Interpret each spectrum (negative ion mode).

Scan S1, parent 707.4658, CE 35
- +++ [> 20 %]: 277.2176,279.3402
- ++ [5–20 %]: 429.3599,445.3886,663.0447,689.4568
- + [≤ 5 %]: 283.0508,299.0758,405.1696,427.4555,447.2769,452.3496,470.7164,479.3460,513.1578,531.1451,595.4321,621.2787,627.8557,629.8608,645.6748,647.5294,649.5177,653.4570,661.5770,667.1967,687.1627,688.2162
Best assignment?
Ion formula probably C40H68O8P-. Some main peaks are unassigned, so the spectrum may be mixed. RT = 5615 s

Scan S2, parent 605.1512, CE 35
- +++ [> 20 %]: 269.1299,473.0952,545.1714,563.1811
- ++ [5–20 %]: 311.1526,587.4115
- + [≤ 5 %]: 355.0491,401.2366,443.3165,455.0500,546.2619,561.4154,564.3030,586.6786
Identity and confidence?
Ion formula probably C28H29O15-. This scan alone may not settle the call. Some main peaks are unassigned, so the spectrum may be mixed. RT = 5691 s

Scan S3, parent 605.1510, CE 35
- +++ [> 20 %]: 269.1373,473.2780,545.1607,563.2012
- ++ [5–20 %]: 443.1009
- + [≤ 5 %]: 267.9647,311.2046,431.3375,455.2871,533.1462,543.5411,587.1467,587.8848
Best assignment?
The ion is C28H29O15-. This scan alone may not settle the call. Some main peaks are unassigned, so the spectrum may be mixed. RT = 5608 s

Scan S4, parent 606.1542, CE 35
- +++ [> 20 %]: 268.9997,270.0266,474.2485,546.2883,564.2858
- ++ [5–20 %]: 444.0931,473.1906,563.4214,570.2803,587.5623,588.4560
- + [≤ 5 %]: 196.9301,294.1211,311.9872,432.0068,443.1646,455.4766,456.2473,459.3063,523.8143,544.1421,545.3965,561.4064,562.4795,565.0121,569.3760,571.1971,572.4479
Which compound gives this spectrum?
Ion formula probably C28H29O15-. The selected precursor is its M+1 isotope peak. RT = 5606 s

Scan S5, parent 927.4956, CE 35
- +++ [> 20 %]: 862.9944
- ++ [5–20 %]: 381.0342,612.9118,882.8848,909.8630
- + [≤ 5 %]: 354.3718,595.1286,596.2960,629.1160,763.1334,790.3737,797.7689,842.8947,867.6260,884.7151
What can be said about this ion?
Ion formula probably C47H75O18-. This scan alone may not settle the call. Some main peaks are unassigned, so the spectrum may be mixed. RT = 5600 s

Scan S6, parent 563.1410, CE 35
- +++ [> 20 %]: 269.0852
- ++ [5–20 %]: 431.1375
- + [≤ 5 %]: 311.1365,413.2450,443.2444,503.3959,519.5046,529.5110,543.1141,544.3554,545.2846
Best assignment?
The ion is C26H27O14-. This scan alone may not settle the call. The spectrum may be mixed. RT = 5654 s

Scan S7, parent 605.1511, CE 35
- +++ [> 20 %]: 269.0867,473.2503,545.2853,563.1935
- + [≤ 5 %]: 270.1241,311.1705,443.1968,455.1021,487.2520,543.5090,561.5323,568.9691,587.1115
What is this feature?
Ion formula probably C28H29O15-. This scan alone may not settle the call. Some main peaks are unassigned, so the spectrum may be mixed. RT = 5664 s

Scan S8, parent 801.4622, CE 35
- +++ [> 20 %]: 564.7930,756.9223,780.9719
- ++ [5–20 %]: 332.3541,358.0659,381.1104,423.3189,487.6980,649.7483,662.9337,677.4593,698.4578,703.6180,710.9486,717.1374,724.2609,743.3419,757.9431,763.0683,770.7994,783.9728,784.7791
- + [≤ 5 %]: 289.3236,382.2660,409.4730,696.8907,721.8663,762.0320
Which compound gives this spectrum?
Ion formula probably C41H69O15-. This scan alone may not settle the call. Some main peaks are unassigned, so the spectrum may be mixed. RT = 5595 s

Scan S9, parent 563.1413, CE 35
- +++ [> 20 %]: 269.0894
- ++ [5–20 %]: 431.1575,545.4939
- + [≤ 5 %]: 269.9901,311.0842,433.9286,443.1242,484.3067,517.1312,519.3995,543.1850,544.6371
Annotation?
The ion is C26H27O14-. This scan alone may not settle the call. The spectrum may be mixed. RT = 5606 s

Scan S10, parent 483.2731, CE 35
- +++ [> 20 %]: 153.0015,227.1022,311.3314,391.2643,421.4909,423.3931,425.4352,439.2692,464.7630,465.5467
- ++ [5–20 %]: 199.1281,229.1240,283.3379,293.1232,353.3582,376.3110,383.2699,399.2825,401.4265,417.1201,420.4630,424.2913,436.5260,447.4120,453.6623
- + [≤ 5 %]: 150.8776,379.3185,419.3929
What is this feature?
Ion formula probably C22H44O9P-. This scan alone may not settle the call. Some main peaks are unassigned, so the spectrum may be mixed. RT = 5596 s

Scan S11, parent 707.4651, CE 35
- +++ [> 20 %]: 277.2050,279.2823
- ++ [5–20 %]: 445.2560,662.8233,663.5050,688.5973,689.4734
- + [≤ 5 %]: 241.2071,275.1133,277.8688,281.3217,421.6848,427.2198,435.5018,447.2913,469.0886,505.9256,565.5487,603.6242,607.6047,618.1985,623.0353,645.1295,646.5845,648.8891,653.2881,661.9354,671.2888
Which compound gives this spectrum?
Ion formula probably C40H68O8P-. This scan alone may not settle the call. Some main peaks are unassigned, so the spectrum may be mixed. RT = 5670 s

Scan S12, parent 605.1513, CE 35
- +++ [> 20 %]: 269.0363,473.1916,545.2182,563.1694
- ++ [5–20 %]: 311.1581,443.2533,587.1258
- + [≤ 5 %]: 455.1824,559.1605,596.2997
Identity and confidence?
Ion formula probably C28H29O15-. This scan alone may not settle the call. Some main peaks are unassigned, so the spectrum may be mixed. RT = 5635 s

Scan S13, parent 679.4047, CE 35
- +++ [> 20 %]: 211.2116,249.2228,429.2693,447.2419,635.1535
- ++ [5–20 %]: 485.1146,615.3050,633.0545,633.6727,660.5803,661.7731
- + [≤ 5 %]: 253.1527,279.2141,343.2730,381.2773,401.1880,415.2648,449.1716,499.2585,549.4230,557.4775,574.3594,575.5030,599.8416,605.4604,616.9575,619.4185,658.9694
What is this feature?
Ion formula probably C37H59O11-. RT = 5661 s

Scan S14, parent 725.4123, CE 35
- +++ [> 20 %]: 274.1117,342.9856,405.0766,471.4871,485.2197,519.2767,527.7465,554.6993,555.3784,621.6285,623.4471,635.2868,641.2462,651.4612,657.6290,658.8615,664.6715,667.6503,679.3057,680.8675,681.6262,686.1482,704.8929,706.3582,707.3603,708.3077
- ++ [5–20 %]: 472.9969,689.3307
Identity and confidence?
Ion formula probably C38H61O13-. This scan alone may not settle the call. Some main peaks are unassigned, so the spectrum may be mixed. RT = 5676 s

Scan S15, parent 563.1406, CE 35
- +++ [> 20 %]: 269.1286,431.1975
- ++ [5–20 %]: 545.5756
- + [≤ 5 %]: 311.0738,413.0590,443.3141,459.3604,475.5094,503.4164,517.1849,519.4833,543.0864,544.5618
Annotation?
Ion formula probably C26H27O14-. This scan alone may not settle the call. Some main peaks are unassigned, so the spectrum may be mixed. The spectrum may be mixed. RT = 5633 s

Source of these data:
Listed for the study as a whole: Petroselinum crispum, blank sample
Acquired on: LTQ-FT (Thermo Fisher Scientific)
Sample: tissue: shoot; organism: Petroselinum crispum; cultivar: Paramount
Project: LC-MS analysis of parsley
